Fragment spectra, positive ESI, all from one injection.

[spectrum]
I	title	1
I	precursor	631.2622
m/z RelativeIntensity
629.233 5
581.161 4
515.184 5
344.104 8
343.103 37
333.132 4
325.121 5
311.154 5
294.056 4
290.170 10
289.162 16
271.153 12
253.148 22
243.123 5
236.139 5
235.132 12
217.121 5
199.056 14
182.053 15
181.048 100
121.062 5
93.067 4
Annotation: Ranked ion formulas (unconfirmed): C33H40N2NaO9+, score 0.11. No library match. Retention time: 3.5 min.

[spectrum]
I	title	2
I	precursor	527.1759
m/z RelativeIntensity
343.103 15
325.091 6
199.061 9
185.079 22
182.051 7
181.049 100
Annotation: Assigned ions: 343.103 C15H19O9+, 325.091 C15H17O8+, 185.079 C9H13O4+, 181.049 C9H9O4+. [M+H]+ of C24H30O13; a weak lead is COc1cc(C(=O)OCC2OC(Oc3cc(OC)c(OC)c(OC)c3)C(O)C(O)C2O)cc(OC)c1O or something close to it. Likely class: Tannins. Confidence 0.53. Retention time: 3.4 min.
Chance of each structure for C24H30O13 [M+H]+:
COc1cc(C(=O)OCC2OC(Oc3cc(OC)c(OC)c(OC)c3)C(O)C(O)C2O)cc(OC)c1O: 12%
COc1cc(OC)c(OC2OC(COC(=O)c3cc(OC)c(O)c(OC)c3)C(O)C(O)C2O)c(OC)c1 (in silico): 4%
other: 84%

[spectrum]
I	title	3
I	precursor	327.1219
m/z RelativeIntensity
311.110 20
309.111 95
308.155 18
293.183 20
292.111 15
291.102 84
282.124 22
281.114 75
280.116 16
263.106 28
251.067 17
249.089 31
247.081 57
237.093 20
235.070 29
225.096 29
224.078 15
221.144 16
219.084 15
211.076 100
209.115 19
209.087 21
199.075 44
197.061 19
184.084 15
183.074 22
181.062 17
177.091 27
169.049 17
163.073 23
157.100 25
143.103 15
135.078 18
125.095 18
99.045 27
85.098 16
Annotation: Losses from the precursor: H2O to 309.111, 2 H2O to 291.102, CH2O2 + H2O to 263.106. Fragments: 309.111 C19H17O4+, 291.102 C19H15O3+, 263.106 C18H15O2+, 249.089 C17H13O2+, 211.076 C14H11O2+, 199.075 C13H11O2+. C19H19O5+; most likely C19H18O5 as [M+H]+. No structure assigned. Retention time: 3.5 min.

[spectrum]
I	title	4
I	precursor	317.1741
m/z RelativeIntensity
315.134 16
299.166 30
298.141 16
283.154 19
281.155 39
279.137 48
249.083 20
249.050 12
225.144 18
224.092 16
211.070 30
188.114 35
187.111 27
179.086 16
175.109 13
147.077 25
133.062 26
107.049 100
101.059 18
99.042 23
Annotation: C19H25O4+; most likely C19H24O4 as [M+H]+. No structure assigned. Much of the strong signal is not assigned to this ion. Retention time: 3.6 min.

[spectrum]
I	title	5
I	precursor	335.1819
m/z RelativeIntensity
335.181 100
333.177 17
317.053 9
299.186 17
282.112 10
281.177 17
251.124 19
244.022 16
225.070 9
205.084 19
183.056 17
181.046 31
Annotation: Tentative composition C17H28NaO5+. Another ion of the same compound would help confirm this. Retention time: 3.5 min.

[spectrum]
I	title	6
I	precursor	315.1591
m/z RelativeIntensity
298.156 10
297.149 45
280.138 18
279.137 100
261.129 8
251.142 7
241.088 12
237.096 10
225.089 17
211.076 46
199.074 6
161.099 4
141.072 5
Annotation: Losses from the precursor: H2O to 297.149, 2 H2O to 279.137. [M+H]+ of C19H22O4; a weak lead is Oc1ccc2cc1Oc1ccc(cc1)CCC(O)CC(O)CC2 or something close to it. Confidence 0.51. Retention time: 3.6 min.
Chance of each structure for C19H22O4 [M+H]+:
Oc1ccc2cc1Oc1ccc(cc1)CCC(O)CC(O)CC2: 18%
Oc1ccc2cc1Oc1ccc(cc1)CCCCC(O)C(O)C2 (in silico): 4%
Oc1ccc2cc1Oc1ccc(cc1)C(O)CCCC(O)CC2: 4%
Oc1ccc2cc1Oc1ccc(cc1)C(O)CC(O)CCCC2: 3%
other: 71%

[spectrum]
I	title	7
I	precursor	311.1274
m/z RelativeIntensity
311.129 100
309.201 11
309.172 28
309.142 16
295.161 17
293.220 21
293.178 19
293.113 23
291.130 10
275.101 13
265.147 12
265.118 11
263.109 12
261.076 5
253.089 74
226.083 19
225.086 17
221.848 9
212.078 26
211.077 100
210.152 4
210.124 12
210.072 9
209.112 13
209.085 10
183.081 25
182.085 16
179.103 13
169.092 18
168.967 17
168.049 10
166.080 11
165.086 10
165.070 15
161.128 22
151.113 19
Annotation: Losses from the precursor: C6H10O4 to 165.070. C19H19O4+; most likely C19H18O4 as [M+H]+. No structure assigned. Much of the strong signal is not assigned to this ion. Retention time: 3.4 min.

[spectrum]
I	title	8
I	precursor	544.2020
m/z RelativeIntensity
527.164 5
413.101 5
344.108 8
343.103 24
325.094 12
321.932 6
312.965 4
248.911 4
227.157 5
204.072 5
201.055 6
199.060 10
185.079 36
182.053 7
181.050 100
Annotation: Fragment formulas: 185.079 C9H13O4+, 181.050 C9H9O4+. [M+NH4]+ of C24H30O13; a weak lead is COc1cc(C(=O)OCC2OC(Oc3cc(OC)c(OC)c(OC)c3)C(O)C(O)C2O)cc(OC)c1O or something close to it. Confidence 0.52. Retention time: 3.4 min.
Chance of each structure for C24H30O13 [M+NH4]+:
COc1cc(C(=O)OCC2OC(Oc3cc(OC)c(OC)c(OC)c3)C(O)C(O)C2O)cc(OC)c1O: 38%
other: 62%

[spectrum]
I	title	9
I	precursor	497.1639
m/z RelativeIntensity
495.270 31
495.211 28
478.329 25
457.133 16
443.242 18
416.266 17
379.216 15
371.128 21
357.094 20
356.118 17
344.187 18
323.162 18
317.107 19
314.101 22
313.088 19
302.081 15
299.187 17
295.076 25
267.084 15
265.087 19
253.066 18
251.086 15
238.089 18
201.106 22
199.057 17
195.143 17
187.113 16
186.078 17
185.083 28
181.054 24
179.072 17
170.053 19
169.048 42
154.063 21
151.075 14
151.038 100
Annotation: Composition C23H29O12+; not identified further. This scan alone may not settle the call. Retention time: 3.5 min.

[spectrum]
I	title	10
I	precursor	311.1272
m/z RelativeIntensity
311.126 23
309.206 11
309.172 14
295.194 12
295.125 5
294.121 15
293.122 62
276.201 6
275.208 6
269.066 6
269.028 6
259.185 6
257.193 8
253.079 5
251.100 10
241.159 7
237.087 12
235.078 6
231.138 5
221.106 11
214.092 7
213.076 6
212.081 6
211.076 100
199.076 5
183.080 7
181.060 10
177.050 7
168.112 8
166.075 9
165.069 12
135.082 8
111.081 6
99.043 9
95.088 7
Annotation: Losses from the precursor: C6H10O4 to 165.069. Main product ions: 211.076 C14H11O2+, 165.069 C13H9+. C19H19O4+; most likely C19H18O4 as [M+H]+. No structure assigned. Much of the strong signal is not assigned to this ion. Retention time: 3.7 min.

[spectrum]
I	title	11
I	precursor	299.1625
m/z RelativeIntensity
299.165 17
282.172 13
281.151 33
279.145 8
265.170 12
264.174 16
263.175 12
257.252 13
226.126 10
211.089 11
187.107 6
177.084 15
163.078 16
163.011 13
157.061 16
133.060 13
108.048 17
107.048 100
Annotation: Losses from the precursor: H2O to 281.151. Tentative composition C19H23O3+. Retention time: 3.3 min.

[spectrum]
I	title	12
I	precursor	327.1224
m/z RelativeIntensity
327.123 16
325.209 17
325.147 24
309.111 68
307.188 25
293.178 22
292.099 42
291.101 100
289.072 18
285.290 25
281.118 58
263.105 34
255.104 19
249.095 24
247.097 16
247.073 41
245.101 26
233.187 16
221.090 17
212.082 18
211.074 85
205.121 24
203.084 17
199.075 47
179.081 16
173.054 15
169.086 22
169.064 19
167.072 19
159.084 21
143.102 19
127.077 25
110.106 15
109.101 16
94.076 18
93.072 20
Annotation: Losses from the precursor: H2O to 309.111, 2 H2O to 291.101, CH2O2 + H2O to 263.105. C19H19O5+; most likely C19H18O5 as [M+H]+. No structure assigned. Confidence 0.80. Retention time: 3.6 min.

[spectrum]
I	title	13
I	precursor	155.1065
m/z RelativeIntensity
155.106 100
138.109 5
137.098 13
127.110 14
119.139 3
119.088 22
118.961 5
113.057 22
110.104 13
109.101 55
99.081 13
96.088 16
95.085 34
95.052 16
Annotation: Losses from the precursor: CO to 127.110, CH2O2 to 109.101, C2H4O2 to 95.085. C9H15O2+; most likely C9H14O2 as [M+H]+. No structure assigned. Likely class: Lactones. This scan alone may not settle the call. Confidence 0.89. Retention time: 3.7 min.
Chance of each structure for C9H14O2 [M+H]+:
5-pent-1-enyloxolan-2-one, CCCC=CC1CCC(=O)O1: 14%
5-(3-methylbut-1-enyl)oxolan-2-one, CC(C)C=CC1CCC(=O)O1: 3%
other: 83%

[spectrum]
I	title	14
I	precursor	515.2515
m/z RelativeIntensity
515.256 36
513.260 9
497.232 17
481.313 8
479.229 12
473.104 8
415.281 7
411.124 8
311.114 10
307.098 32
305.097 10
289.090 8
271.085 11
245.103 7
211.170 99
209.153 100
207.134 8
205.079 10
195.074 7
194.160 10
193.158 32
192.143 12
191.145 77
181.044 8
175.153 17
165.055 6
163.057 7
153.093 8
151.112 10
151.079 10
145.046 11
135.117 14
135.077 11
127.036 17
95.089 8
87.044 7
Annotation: Losses from the precursor: 2 H2O to 479.229, C12H20O10 to 191.145. Fragments with one fitting formula: 151.112 C10H15O+, 135.117 C10H15+, 87.044 C4H7O2+. Formula: undetermined. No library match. Retention time: 3.6 min.

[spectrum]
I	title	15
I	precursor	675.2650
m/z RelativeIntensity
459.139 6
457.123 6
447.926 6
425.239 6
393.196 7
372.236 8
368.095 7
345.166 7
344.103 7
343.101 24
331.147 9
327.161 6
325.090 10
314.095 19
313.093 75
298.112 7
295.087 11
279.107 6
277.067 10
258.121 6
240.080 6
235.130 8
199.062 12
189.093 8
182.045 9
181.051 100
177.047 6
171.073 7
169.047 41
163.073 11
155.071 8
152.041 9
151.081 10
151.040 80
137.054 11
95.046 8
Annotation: [M+H]+ of C34H42O14; a weak lead is COc1cc(CC(CO)C(CO)Cc2ccc(OC3OC(COC(=O)c4ccc(O)c(OC)c4)C(O)C(O)C3O)c(OC)c2)ccc1O or something close to it. Confidence 0.54. Retention time: 3.7 min.
Chance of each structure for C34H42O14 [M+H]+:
COc1cc(CC(CO)C(CO)Cc2ccc(OC3OC(COC(=O)c4ccc(O)c(OC)c4)C(O)C(O)C3O)c(OC)c2)ccc1O: 54%
other: 46%

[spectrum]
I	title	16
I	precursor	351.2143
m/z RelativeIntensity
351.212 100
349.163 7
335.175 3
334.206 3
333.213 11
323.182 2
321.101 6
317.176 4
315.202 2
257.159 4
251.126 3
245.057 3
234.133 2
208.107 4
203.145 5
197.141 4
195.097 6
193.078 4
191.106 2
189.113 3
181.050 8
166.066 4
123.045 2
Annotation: Losses from the precursor: C2H4 to 323.182. Fragments with one fitting formula: 123.045 C7H7O2+. Formula: undetermined. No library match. Retention time: 3.5 min.

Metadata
Source: Homo sapiens
Instrument: maXis
Preparation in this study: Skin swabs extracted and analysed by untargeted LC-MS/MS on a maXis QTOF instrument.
Clinical group: healthy
Material: skin swab
Data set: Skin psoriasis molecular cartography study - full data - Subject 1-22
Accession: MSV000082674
